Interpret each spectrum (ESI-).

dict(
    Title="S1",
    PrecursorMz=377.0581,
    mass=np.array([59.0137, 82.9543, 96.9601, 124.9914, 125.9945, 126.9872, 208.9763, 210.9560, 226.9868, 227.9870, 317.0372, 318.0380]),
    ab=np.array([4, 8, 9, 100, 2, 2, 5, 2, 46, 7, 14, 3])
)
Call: Candidate ion formulas, none certain: C14H18ClN2O6S-, score 0.16. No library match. The spectrum may be mixed. It comes off at 0.2 min. Energy setting: 30.

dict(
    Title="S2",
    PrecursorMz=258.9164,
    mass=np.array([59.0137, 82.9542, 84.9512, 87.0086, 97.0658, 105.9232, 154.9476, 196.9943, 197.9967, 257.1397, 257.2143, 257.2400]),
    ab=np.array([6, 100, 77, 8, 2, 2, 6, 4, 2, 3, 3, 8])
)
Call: No formula scored well. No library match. It comes off at 0.4 min. Energy setting: 30.

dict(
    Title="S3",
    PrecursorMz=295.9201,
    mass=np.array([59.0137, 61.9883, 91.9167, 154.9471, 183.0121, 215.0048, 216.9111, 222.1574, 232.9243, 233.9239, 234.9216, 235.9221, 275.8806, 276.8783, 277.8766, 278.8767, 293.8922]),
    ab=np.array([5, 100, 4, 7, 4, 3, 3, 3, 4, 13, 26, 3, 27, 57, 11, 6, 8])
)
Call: Likely inorganic or metal-containing ion. Confidence 0.80. It comes off at 0.5 min. Energy setting: 30.

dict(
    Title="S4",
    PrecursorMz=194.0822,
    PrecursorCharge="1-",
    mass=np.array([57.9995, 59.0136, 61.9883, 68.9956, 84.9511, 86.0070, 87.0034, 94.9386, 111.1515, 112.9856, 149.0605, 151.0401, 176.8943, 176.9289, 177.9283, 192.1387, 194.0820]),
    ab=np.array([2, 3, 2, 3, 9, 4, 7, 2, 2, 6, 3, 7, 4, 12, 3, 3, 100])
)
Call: Tentative composition C10H12NO3-. It comes off at 0.7 min. Energy setting: 30.

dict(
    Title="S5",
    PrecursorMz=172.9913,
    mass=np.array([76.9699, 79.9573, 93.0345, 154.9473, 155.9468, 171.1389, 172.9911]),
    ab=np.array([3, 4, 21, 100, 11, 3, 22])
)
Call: Composition C6H5O4S-; not identified further. Much of the strong signal is not assigned to this ion. The spectrum may be mixed. It comes off at 0.8 min. Energy setting: 30.

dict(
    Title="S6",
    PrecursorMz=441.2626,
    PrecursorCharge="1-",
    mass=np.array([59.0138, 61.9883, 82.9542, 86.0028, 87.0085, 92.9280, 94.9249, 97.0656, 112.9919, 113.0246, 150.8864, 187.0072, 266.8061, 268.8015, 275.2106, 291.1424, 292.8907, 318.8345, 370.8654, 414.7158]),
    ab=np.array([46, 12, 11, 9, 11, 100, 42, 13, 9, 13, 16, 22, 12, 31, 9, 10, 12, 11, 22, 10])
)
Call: Fragments with one fitting formula: 113.0246 C5H5O3-, 97.0656 C6H9O-, 87.0085 C3H3O3-, 59.0138 C2H3O2-. No formula scored well. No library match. It comes off at 0.8 min. Energy setting: 30.

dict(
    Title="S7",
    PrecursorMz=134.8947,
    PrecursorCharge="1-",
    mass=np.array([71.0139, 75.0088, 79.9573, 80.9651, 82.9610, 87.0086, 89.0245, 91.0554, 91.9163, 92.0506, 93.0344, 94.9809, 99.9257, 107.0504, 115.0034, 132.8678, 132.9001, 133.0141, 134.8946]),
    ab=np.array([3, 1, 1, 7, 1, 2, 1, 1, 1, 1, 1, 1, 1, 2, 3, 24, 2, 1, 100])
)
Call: Likely inorganic or metal-containing ion. Confidence 0.80. It comes off at 0.8 min. Energy setting: 30.

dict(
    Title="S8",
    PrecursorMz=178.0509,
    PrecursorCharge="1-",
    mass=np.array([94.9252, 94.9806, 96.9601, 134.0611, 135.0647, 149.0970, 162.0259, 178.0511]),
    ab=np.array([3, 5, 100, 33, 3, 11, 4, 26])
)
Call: Likely formula C9H9NO3 ([M-H]-, ion C9H8NO3-). Much of the strong signal is not assigned to this ion. It comes off at 0.8 min. Energy setting: 30.

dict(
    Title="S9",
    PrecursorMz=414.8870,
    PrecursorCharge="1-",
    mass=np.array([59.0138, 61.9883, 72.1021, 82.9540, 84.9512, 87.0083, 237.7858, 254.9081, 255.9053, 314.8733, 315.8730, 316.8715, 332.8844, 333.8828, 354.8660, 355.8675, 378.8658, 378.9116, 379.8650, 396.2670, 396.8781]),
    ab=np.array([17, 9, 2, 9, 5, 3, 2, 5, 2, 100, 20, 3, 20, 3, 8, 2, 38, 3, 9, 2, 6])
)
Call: Likely inorganic or metal-containing ion. Confidence 0.80. It comes off at 0.9 min. Energy setting: 30.

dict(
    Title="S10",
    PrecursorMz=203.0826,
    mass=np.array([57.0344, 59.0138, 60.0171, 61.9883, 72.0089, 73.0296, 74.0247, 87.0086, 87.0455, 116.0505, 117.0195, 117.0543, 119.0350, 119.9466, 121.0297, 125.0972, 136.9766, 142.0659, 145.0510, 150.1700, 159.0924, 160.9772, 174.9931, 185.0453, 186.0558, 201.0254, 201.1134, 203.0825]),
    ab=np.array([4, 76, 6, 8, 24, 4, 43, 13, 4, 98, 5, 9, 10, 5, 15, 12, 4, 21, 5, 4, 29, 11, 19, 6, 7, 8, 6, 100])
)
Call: Tentatively Tryptophan, NC(Cc1c[nH]c2ccccc12)C(=O)O (C11H12N2O2, [M-H]-). The call may need more than this one scan. Confidence 0.57. It comes off at 1.1 min. Energy setting: 30.
Assigned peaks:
m/z 57.0344 C3H5O-
m/z 59.0138 C2H3O2-
m/z 72.0089 C2H2NO2-
m/z 73.0296 C3H5O2-
m/z 74.0247 C2H4NO2-
m/z 116.0505 C8H6N- (C3H5NO2 lost)
m/z 121.0297 C7H5O2- (C4H6N2 lost)
m/z 142.0659 C10H8N- (CH3NO2 lost)
m/z 159.0924 C10H11N2- (CO2 lost)
m/z 186.0558 C11H8NO2- (NH3 lost)
m/z 203.0825 precursor
Possible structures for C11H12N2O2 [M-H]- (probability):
Tryptophan, NC(Cc1c[nH]c2ccccc12)C(=O)O 57%
other 43%

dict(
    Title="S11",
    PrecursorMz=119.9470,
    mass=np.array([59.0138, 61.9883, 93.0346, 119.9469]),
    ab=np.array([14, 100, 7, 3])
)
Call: No formula scored well. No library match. It comes off at 1.4 min. Energy setting: 30.

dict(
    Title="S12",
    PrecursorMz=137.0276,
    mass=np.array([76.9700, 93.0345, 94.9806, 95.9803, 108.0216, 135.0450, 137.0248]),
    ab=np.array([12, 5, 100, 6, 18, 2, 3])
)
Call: Precursor loses C3H6 to 94.9806. Candidate ion formulas, none certain: C4H9O3S-, score 0.58. The first would be C4H10O3S as [M-H]-. Assuming C4H9O3S-: fragments: 94.9806 CH3O3S-, 76.9700 CHO2S-. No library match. The spectrum may be mixed. It comes off at 1.7 min. Energy setting: 30.

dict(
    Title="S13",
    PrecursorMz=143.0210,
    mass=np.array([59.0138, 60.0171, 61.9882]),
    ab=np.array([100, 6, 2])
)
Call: Tentative composition C3H3N4O3-. Confidence 0.58. The spectrum may be mixed. It comes off at 1.8 min. Energy setting: 30.

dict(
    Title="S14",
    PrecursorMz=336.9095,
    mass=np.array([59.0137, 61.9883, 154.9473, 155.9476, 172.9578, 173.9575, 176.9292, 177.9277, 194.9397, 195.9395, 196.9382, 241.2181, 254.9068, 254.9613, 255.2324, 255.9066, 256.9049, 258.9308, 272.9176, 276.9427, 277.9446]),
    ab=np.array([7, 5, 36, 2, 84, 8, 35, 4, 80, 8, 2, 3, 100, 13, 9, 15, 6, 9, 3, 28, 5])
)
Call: Likely inorganic or metal-containing ion. Confidence 0.80. The spectrum may be mixed. It comes off at 1.9 min. Energy setting: 30.

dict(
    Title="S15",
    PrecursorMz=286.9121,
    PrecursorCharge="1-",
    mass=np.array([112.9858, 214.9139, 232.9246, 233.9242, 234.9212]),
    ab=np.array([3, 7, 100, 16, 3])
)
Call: Likely inorganic or metal-containing ion. Confidence 0.80. It comes off at 2.4 min. Energy setting: 30.

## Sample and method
Source: Homo sapiens
Mass spectrometer: Thermo Q Exactive Orbitrap
Treatment: ayahuasca
Clinical group: healthy control
Material: blood serum
Sample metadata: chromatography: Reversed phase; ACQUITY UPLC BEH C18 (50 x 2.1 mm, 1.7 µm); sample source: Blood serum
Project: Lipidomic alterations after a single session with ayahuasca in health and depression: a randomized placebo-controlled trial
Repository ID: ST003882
